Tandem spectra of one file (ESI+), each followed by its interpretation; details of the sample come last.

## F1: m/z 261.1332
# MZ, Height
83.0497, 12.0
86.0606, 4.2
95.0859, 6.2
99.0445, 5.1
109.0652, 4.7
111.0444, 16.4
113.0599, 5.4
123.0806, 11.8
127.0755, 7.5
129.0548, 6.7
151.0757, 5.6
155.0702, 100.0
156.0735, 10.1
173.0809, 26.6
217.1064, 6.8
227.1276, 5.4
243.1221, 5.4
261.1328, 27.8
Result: Likely magnesium adduct ion: MgC12H19N3O2+. Estimated probability 0.65. It comes off at 2.1 min.

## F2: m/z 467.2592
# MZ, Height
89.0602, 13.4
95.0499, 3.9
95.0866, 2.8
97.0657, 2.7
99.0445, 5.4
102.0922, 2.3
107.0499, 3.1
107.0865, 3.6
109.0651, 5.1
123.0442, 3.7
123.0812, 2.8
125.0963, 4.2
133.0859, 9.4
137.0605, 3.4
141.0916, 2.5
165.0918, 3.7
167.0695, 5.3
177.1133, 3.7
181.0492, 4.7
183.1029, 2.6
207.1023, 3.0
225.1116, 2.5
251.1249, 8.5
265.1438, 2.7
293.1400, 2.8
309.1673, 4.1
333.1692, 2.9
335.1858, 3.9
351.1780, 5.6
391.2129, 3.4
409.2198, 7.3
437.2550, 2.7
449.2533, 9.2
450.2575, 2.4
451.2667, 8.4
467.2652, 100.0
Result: Fragments with one fitting formula: 165.0918 C10H13O2+, 141.0916 C8H13O2+, 137.0605 C8H9O2+, 133.0859 C6H13O3+, 123.0442 C7H7O2+, 109.0651 C7H9O+, 107.0499 C7H7O+, 99.0445 C5H7O2+, 95.0499 C6H7O+, 89.0602 C4H9O2+. Possible markers: 133.0859 (polyethylene glycol unit), 89.0602 (polyethylene glycol unit). No formula scored well. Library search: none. It comes off at 2.9 min.

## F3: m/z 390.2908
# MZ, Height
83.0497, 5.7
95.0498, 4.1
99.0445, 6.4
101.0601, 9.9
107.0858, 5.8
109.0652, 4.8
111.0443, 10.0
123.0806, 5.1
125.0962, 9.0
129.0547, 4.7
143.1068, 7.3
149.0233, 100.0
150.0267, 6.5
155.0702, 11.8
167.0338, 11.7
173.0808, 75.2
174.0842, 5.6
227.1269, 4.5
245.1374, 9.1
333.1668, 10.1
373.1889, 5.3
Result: Fragments with one fitting formula: 155.0702 C8H11O3+, 143.1068 C8H15O2+, 111.0443 C6H7O2+, 107.0858 C8H11+, 101.0601 C5H9O2+, 99.0445 C5H7O2+, 83.0497 C5H7O+. No formula scored well. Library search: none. It comes off at 3.4 min.

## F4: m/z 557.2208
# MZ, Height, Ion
83.0505, 4.2, 
85.0653, 3.6, C5H9O+
89.0602, 7.8, C4H9O2+
93.0714, 3.4, 
95.0496, 4.1, C6H7O+
95.0859, 3.6, C7H11+
97.0663, 3.9, 
99.0444, 6.6, C5H7O2+
107.0858, 6.9, C8H11+
109.0652, 5.6, C7H9O+
109.1028, 3.6, 
117.0912, 4.2, C6H13O2+
119.0859, 3.3, C9H11+
123.0806, 4.4, 
125.0962, 7.5, 
127.0770, 4.2, 
133.0859, 5.5, C6H13O3+
135.0806, 3.6, 
143.1066, 6.6, C8H15O2+
153.0910, 4.2, C9H13O2+
155.0723, 7.2, 
155.1069, 3.7, C9H15O2+
163.1115, 4.0, C11H15O+
165.0933, 3.8, 
167.0725, 6.8, 
169.0473, 3.6, C6H10NaO4+
173.0831, 5.8, 
213.0730, 6.6, C8H14NaO5+
217.1061, 4.4, 
331.1169, 8.9, C16H20NaO6+
341.1198, 13.0, C14H22NaO8+
367.1368, 6.0, C16H24NaO8+
385.1465, 26.7, C16H26NaO9+
386.1500, 5.4, 
411.1618, 9.5, C18H28NaO9+
557.2195, 100.0, C24H38NaO13+ precursor
Result: Ion C24H38NaO13+, likely [M+Na]+ of C24H38O13; structure open. Class: Carboxylic acids and derivatives. This scan alone may not settle the call. Estimated probability 0.92. It comes off at 3.7 min.
Possible structures for C24H38O13 [M+Na]+ (probability): O=C(O)CCCCC(=O)OCCOC(=O)CCCCC(=O)OCCOC(=O)CCCCC(=O)OCCO (in silico) (15%); something else (85%)

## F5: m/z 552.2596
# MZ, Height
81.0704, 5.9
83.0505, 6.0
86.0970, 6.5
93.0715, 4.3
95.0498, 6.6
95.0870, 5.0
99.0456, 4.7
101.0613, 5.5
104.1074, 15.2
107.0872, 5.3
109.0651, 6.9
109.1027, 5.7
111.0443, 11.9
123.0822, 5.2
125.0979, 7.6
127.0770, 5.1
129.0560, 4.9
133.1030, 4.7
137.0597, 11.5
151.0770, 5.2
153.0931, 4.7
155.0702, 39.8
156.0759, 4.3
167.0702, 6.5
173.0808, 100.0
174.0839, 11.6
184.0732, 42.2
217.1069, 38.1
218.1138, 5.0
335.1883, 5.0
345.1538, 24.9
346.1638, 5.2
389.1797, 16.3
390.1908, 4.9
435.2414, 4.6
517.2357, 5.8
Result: Formula candidates: C31H38NO8+ 0.65. If C31H38NO8+: assigned ions: 390.1908 C21H28NO6+, 346.1638 C19H24NO5+, 345.1538 C16H25O8+, 217.1069 C10H17O5+, 173.0808 C8H13O4+, 167.0702 C9H11O3+, 155.0702 C8H11O3+, 137.0597 C8H9O2+, 111.0443 C6H7O2+, 109.0651 C7H9O+, 104.1074 C5H14NO+, 95.0498 C6H7O+, 86.0970 C5H12N+, 81.0704 C6H9+. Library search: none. It comes off at 3.8 min.

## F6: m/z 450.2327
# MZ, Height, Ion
83.0497, 4.9, C5H7O+
111.0443, 13.4, C6H7O2+
155.0701, 100.0, C8H11O3+
156.0734, 10.8, 
173.0808, 22.1, C8H13O4+
217.1069, 16.9, C10H17O5+
389.1801, 10.1, C18H29O9+ (loss of C2H7NO)
433.2065, 76.9, C20H33O10+ (loss of NH3)
434.2098, 23.6, 
Result: [M+NH4]+ of C20H32O10, probably 1,4,7,14,17,20-hexaoxacyclohexacosane-8,13,21,26-tetrone, O=C1CCCCC(=O)OCCOCCOC(=O)CCCCC(=O)OCCOCCO1. Class: Carboxylic acids and derivatives. Estimated probability 0.74. It comes off at 3.8 min.
Possible structures for C20H32O10 [M+NH4]+ (probability): 1,4,7,14,17,20-hexaoxacyclohexacosane-8,13,21,26-tetrone, O=C1CCCCC(=O)OCCOCCOC(=O)CCCCC(=O)OCCOCCO1 (74%); something else (26%)

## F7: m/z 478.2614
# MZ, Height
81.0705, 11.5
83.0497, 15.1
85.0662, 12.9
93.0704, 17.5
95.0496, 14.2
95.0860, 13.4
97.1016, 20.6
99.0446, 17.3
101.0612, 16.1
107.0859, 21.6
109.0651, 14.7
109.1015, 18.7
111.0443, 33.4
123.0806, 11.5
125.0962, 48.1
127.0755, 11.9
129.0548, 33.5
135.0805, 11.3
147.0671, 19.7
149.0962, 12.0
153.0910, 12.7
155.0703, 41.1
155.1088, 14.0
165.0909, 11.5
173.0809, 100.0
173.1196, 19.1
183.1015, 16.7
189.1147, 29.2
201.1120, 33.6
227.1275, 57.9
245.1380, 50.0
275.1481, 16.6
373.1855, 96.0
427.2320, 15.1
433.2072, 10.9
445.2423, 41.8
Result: Fragments with one fitting formula: 155.0703 C8H11O3+, 149.0962 C10H13O+, 129.0548 C6H9O3+, 127.0755 C7H11O2+, 111.0443 C6H7O2+, 109.1015 C8H13+, 109.0651 C7H9O+, 107.0859 C8H11+, 99.0446 C5H7O2+, 97.1016 C7H13+, 95.0860 C7H11+, 95.0496 C6H7O+, 93.0704 C7H9+, 83.0497 C5H7O+, 81.0705 C6H9+. Formula candidates: C26H40NO5S+ 0.39. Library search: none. It comes off at 3.8 min.

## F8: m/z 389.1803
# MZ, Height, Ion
83.0497, 7.7, C5H7O+
111.0443, 18.4, C6H7O2+
127.0753, 5.2, C7H11O2+
155.0701, 100.0, C8H11O3+
156.0734, 10.6, 
173.0807, 32.3, C8H13O4+
217.1069, 18.4, C10H17O5+
261.1330, 4.7, C12H21O6+
345.1539, 5.8, C16H25O8+ (loss of C2H4O)
389.1801, 39.3, C18H29O9+ precursor
Result: [M+H]+ of C18H28O9; a weak lead is 1,4,7,14,17-pentaoxacyclotricosane-8,13,18,23-tetrone, O=C1CCCCC(=O)OCCOC(=O)CCCCC(=O)OCCOCCO1 or something close to it. Estimated probability 0.52. It comes off at 3.8 min.
Possible structures for C18H28O9 [M+H]+ (probability): 1,4,7,14,17-pentaoxacyclotricosane-8,13,18,23-tetrone, O=C1CCCCC(=O)OCCOC(=O)CCCCC(=O)OCCOCCO1 (38%); something else (62%)

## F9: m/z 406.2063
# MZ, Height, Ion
83.0496, 4.4, C5H7O+
97.1016, 5.1, C7H13+
111.0443, 13.1, C6H7O2+
125.0962, 6.8, 
155.0702, 92.1, C8H11O3+
156.0735, 9.0, 
173.0808, 31.8, C8H13O4+
189.1120, 5.6, C9H17O4+
217.1071, 19.3, C10H17O5+
217.1413, 4.5, 
245.1380, 4.4, C12H21O5+
261.1330, 5.4, C12H21O6+
345.1540, 7.3, C16H25O8+ (loss of C2H7NO)
389.1803, 100.0, C18H29O9+ (loss of NH3)
390.1837, 26.7, 
Result: Tentatively 1,4,7,14,17-pentaoxacyclotricosane-8,13,18,23-tetrone, O=C1CCCCC(=O)OCCOC(=O)CCCCC(=O)OCCOCCO1 (C18H28O9, [M+NH4]+). Class: Carboxylic acids and derivatives. Estimated probability 0.64. It comes off at 3.8 min.
Possible structures for C18H28O9 [M+NH4]+ (probability): 1,4,7,14,17-pentaoxacyclotricosane-8,13,18,23-tetrone, O=C1CCCCC(=O)OCCOC(=O)CCCCC(=O)OCCOCCO1 (64%); something else (36%)

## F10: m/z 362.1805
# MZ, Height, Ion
111.0443, 9.6, C6H7O2+
155.0701, 56.7, C8H11O3+
156.0734, 5.9, 
173.0807, 45.5, C8H13O4+
174.0840, 4.9, 
217.1068, 27.0, C10H17O5+
345.1540, 100.0, C16H25O8+ (loss of NH3)
346.1573, 23.8, 
Result: Tentatively 1,4,11,14-tetraoxacycloicosane-5,10,15,20-tetrone, O=C1CCCCC(=O)OCCOC(=O)CCCCC(=O)OCCO1 (C16H24O8, [M+NH4]+). Class: Carboxylic acids and derivatives. Estimated probability 0.53. It comes off at 3.8 min.
Possible structures for C16H24O8 [M+NH4]+ (probability): 1,4,11,14-tetraoxacycloicosane-5,10,15,20-tetrone, O=C1CCCCC(=O)OCCOC(=O)CCCCC(=O)OCCO1 (53%); 1,6,11,16-tetraoxacycloicosane-2,5,12,15-tetrone, O=C1CCC(=O)OCCCCOC(=O)CCC(=O)OCCCCO1 (3%); something else (44%)

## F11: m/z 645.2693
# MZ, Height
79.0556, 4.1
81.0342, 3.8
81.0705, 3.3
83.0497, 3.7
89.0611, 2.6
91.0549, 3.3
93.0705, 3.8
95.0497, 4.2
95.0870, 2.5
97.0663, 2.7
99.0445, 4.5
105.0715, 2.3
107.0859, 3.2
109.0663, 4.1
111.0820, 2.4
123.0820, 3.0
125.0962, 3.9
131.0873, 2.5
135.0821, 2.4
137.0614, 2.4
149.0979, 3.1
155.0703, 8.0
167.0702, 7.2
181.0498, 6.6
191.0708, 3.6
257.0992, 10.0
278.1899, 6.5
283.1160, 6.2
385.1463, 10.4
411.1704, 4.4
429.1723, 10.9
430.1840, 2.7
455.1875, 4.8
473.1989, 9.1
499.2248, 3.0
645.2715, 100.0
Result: Fragments with one fitting formula: 155.0703 C8H11O3+, 107.0859 C8H11+, 99.0445 C5H7O2+, 95.0497 C6H7O+, 93.0705 C7H9+, 91.0549 C7H7+, 83.0497 C5H7O+, 81.0705 C6H9+, 81.0342 C5H5O+. Possible markers: 91.0549 (benzyl or tropylium). No formula scored well. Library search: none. It comes off at 3.8 min.

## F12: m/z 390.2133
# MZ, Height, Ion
83.0497, 10.3, C5H7O+
83.0861, 4.1, C6H11+
101.0600, 4.9, C5H9O2+
111.0443, 17.4, C6H7O2+
127.0754, 5.7, C7H11O2+
129.0547, 5.0, C6H9O3+
149.0233, 54.5, C8H5O3+
155.0702, 100.0, C8H11O3+
156.0735, 28.7, 
167.0337, 6.7, C8H7O4+
167.1065, 4.1, C10H15O2+
173.0808, 32.6, C8H13O4+
174.0841, 9.5, 
217.1068, 16.3, C10H17O5+
218.1104, 6.5, 
345.1542, 6.5, C16H25O8+ (loss of C2H7N)
Result: Ion C18H32NO8+, likely [M+NH4]+ of C18H28O8; structure open. Estimated probability 0.77. It comes off at 3.8 min.

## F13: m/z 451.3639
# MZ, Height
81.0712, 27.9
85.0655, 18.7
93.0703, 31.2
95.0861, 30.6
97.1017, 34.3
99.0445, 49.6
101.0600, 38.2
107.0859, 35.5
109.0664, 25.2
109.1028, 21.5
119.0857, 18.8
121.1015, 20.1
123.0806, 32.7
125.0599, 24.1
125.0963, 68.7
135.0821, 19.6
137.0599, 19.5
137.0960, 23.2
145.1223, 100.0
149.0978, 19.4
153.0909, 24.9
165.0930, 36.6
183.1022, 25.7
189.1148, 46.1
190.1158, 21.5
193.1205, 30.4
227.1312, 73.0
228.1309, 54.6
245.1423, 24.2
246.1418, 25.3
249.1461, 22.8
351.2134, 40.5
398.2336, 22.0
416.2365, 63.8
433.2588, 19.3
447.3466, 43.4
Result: Fragments with one fitting formula: 145.1223 C8H17O2+, 137.0960 C9H13O+, 125.0599 C7H9O2+, 121.1015 C9H13+, 119.0857 C9H11+, 107.0859 C8H11+, 101.0600 C5H9O2+, 99.0445 C5H7O2+, 97.1017 C7H13+, 95.0861 C7H11+, 93.0703 C7H9+, 85.0655 C5H9O+. No formula scored well. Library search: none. It comes off at 4.1 min.

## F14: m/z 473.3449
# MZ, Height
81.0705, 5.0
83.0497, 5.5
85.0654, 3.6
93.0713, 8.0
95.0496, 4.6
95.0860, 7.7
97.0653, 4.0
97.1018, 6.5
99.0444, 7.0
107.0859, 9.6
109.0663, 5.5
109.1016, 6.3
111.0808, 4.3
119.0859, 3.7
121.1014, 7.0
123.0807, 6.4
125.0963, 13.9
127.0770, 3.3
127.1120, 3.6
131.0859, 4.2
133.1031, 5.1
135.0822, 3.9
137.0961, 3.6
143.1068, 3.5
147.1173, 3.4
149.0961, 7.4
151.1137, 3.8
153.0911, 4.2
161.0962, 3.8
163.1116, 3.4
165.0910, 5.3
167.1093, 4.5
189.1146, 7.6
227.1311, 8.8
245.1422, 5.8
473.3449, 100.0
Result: Fragments with one fitting formula: 149.0961 C10H13O+, 147.1173 C11H15+, 143.1068 C8H15O2+, 137.0961 C9H13O+, 131.0859 C10H11+, 127.1120 C8H15O+, 121.1014 C9H13+, 119.0859 C9H11+, 111.0808 C7H11O+, 109.1016 C8H13+, 107.0859 C8H11+, 99.0444 C5H7O2+, 97.1018 C7H13+, 97.0653 C6H9O+, 95.0860 C7H11+, 95.0496 C6H7O+, 85.0654 C5H9O+, 83.0497 C5H7O+, 81.0705 C6H9+. No formula scored well. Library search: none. It comes off at 4.1 min.

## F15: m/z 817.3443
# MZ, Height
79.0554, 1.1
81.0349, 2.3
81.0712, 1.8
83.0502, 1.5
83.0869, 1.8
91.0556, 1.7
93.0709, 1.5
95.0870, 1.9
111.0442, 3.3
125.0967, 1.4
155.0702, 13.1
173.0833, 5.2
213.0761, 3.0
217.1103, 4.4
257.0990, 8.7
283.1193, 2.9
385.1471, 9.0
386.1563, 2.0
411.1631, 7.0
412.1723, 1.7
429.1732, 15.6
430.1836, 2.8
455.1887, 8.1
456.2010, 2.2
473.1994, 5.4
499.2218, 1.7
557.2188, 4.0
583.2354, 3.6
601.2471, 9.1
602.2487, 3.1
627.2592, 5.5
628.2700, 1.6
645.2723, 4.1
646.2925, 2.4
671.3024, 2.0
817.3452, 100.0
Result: Fragments with one fitting formula: 155.0702 C8H11O3+, 111.0442 C6H7O2+. No formula scored well. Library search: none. It comes off at 4.3 min.

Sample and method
Listed for the study as a whole: Homo sapiens, environmental samples
MS platform: Orbitrap (Q-Exactive)
Study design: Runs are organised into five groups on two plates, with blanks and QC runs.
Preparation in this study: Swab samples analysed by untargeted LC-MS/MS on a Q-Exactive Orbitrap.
Material: swab
Accession: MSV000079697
